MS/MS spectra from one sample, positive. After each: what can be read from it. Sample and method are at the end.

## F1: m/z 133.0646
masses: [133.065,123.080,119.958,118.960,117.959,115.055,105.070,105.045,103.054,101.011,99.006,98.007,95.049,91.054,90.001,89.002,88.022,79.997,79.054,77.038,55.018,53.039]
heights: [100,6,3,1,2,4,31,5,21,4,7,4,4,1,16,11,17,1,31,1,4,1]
assignment: ["C9H9O+ (precursor)",null,null,null,null,"C9H7+","C8H9+",null,"C8H7+",null,null,null,"C6H7O+",null,null,null,null,null,"C6H7+",null,"C3H3O+",null]
Ion C9H9O+, likely [M+H]+ of C9H8O; structure open. (p = 0.86). Observed at 1025 s.

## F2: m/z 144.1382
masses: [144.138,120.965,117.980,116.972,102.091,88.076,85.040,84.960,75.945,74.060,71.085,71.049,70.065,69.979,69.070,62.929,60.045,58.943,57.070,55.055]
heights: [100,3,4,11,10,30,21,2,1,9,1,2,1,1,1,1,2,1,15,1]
assignment: ["C8H18NO+ (precursor)",null,null,null,"C5H12NO+","C4H10NO+",null,null,null,"C3H8NO+",null,"C4H7O+",null,null,null,null,"C2H6NO+",null,"C4H9+","C4H7+"]
Ion C8H18NO+, likely [M+H]+ of C8H17NO; structure open. (p = 0.87). Observed at 1010 s.
Ranked candidates for C8H17NO [M+H]+: Octanamide, CCCCCCCC(N)=O, p=0.16; not listed, p=0.84

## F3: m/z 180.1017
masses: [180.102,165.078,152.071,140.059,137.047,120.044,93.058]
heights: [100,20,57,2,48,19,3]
assignment: ["C10H14NO2+ (precursor)",null,"C8H10NO2+",null,null,"C7H6NO+",null]
Ion C10H14NO2+, likely [M+H]+ of C10H13NO2; structure open. (p = 0.89). Observed at 1040 s.

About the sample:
Study design: Solid-state fermentation of Fuzhuan brick tea with Eurotium cristatum was followed over several days under different temperatures and moisture contents. The design compares fermentation time, temperature and initial moisture, with blanks, media controls and QC runs.
Run type: blank
Study: Chinese Hunan Fuzhuan brick tea project datasets
